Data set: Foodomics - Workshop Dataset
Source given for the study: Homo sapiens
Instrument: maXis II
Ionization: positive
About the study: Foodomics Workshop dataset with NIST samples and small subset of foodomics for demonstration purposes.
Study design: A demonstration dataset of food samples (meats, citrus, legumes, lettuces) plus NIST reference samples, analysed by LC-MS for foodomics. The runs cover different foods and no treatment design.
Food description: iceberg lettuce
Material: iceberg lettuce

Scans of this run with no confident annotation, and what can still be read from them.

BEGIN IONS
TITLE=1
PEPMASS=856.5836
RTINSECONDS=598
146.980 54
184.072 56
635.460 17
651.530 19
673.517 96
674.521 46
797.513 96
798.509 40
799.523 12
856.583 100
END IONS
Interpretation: A weak lead: PC 40:6, C48H84NO8P, [M+Na]+. (p = 0.56).
Peaks: 146.980 C2H5NaO4P+; 799.523 C45H77NaO8P+ loss of C3H7N; 856.583 C48H84NNaO8P+ (precursor)

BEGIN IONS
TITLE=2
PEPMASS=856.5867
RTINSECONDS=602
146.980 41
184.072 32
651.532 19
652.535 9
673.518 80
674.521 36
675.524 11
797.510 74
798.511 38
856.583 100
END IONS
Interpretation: A weak lead: PC 40:6, C48H84NO8P, [M+Na]+. (p = 0.56).
Peaks: 146.980 C2H5NaO4P+; 797.510 C45H75NaO8P+ loss of C3H9N; 856.583 C48H84NNaO8P+ (precursor)

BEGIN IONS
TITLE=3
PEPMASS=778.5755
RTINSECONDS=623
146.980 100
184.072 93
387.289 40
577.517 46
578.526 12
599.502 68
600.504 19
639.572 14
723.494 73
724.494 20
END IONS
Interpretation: Ion formula probably C45H81NO7P+. This ion alone may not settle the call. (p = 0.68).
Peaks: 577.517 C37H69O4+; 599.502 C39H67O4+

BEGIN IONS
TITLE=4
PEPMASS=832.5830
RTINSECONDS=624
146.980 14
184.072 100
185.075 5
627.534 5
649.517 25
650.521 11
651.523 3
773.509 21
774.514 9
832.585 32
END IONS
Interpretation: Ion formula probably C46H84NNaO8P+. Class: Glycerophospholipids. (p = 0.61).
Peaks: 146.980 C2H5NaO4P+; 773.509 C43H75NaO8P+ loss of C3H9N; 832.585 C46H84NNaO8P+ (precursor)

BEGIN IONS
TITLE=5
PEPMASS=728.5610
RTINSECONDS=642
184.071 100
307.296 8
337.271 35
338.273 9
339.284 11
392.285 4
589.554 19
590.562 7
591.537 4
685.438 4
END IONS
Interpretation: The ion is C41H79NO7P+. Class: Glycerophospholipids. A better scan would help confirm this. (p = 0.97).
Peaks: 307.296 C21H39O+; 337.271 C21H37O3+; 339.284 C21H39O3+; 589.554 C39H73O3+

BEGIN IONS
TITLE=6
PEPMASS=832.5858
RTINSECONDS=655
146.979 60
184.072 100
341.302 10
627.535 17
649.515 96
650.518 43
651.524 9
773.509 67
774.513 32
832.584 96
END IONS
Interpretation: Ion formula probably C46H84NNaO8P+. Class: Glycerophospholipids. (p = 0.61).
Peaks: 146.979 C2H5NaO4P+; 341.302 C21H41O3+; 773.509 C43H75NaO8P+ loss of C3H9N; 832.584 C46H84NNaO8P+ (precursor)

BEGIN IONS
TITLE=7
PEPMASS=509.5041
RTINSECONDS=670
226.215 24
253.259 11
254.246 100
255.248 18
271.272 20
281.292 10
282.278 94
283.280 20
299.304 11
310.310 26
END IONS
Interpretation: [M+H]+ of C32H64N2O2; a weak lead is N-[2-(tetradecanoylamino)ethyl]hexadecanamide, CCCCCCCCCCCCCCCC(=O)NCCNC(=O)CCCCCCCCCCCCC or something close to it. Class: Fatty Acyls. (p = 0.50).
Peaks: 226.215 C14H28NO+; 254.246 C16H32NO+; 271.272 C16H35N2O+; 281.292 C18H37N2+; 282.278 C18H36NO+; 299.304 C18H39N2O+; 310.310 C20H40NO+
Candidates for C32H64N2O2 [M+H]+, with the chance of each: N-[2-(tetradecanoylamino)ethyl]hexadecanamide, CCCCCCCCCCCCCCCC(=O)NCCNC(=O)CCCCCCCCCCCCC (0.50); not listed (0.50)

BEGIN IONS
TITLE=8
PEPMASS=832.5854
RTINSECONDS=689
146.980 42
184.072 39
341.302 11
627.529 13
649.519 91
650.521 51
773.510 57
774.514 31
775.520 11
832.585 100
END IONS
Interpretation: Ion formula probably C46H84NNaO8P+. Class: Glycerophospholipids. (p = 0.77).
Peaks: 146.980 C2H5NaO4P+; 341.302 C21H41O3+; 773.510 C43H75NaO8P+ loss of C3H9N; 832.585 C46H84NNaO8P+ (precursor)

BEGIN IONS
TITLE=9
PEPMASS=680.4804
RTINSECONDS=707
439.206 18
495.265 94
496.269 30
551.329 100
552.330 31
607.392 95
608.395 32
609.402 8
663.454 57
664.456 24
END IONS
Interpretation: [M+NH4]+ of C42H63O4P, probably Tris(2,4-di-tert-butylphenyl)phosphate, CC(C)(C)c1ccc(OP(=O)(Oc2ccc(C(C)(C)C)cc2C(C)(C)C)Oc2ccc(C(C)(C)C)cc2C(C)(C)C)c(C(C)(C)C)c1. Class: Organic phosphoric acids and derivatives. (p = 0.80).
Peaks: 495.265 C30H40O4P+; 551.329 C34H48O4P+; 607.392 C38H56O4P+ loss of C4H11N; 609.402 C38H58O4P+ loss of C4H9N; 663.454 C42H64O4P+ loss of NH3
Candidates for C42H63O4P [M+NH4]+, with the chance of each: Tris(2,4-di-tert-butylphenyl)phosphate, CC(C)(C)c1ccc(OP(=O)(Oc2ccc(C(C)(C)C)cc2C(C)(C)C)Oc2ccc(C(C)(C)C)cc2C(C)(C)C)c(C(C)(C)C)c1 (0.80); not listed (0.20)

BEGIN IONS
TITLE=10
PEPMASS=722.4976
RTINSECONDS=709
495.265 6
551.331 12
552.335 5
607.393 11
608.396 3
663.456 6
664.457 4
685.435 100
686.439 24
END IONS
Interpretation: Candidate ion formulas, none certain: C37H73NO10P+ (score 0.12, explains 72%). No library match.

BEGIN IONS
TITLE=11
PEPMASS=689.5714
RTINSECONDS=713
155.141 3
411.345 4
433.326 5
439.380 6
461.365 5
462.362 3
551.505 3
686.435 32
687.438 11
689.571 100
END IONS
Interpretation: The ion is C41H78NaO6+.

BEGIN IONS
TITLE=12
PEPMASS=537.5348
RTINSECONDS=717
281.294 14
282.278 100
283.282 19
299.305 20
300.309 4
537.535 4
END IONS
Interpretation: [M+H]+ of C34H68N2O2; a weak lead is N-[2-(hexadecanoylamino)ethyl]hexadecanamide, CCCCCCCCCCCCCCCC(=O)NCCNC(=O)CCCCCCCCCCCCCCC or something close to it. (p = 0.68).
Peaks: 281.294 C18H37N2+; 282.278 C18H36NO+; 299.305 C18H39N2O+; 537.535 C34H69N2O2+ (precursor)
Candidates for C34H68N2O2 [M+H]+, with the chance of each: N-[2-(hexadecanoylamino)ethyl]hexadecanamide, CCCCCCCCCCCCCCCC(=O)NCCNC(=O)CCCCCCCCCCCCCCC (0.68); not listed (0.32)

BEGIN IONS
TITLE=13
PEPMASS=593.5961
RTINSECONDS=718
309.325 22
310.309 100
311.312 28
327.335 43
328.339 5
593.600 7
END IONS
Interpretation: [M+H]+ of C38H76N2O2; a weak lead is CCCCCCCCCCCCCCCCCC(=O)NCCNC(=O)CCCCCCCCCCCCCCCCC or something close to it. Class: Fatty Acyls. (p = 0.54).
Peaks: 309.325 C20H41N2+; 310.309 C20H40NO+; 327.335 C20H43N2O+; 593.600 C38H77N2O2+ (precursor)
Candidates for C38H76N2O2 [M+H]+, with the chance of each: CCCCCCCCCCCCCCCCCC(=O)NCCNC(=O)CCCCCCCCCCCCCCCCC (0.54); not listed (0.46)

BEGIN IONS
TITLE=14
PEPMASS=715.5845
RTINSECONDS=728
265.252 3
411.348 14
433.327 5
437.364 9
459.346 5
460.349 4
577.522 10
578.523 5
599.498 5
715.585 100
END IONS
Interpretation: The ion is C43H80NaO6+.

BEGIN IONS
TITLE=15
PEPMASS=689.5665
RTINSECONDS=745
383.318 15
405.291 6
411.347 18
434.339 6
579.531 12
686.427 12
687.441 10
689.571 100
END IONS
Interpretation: The ion is C41H78NaO6+. A better scan would help confirm this.
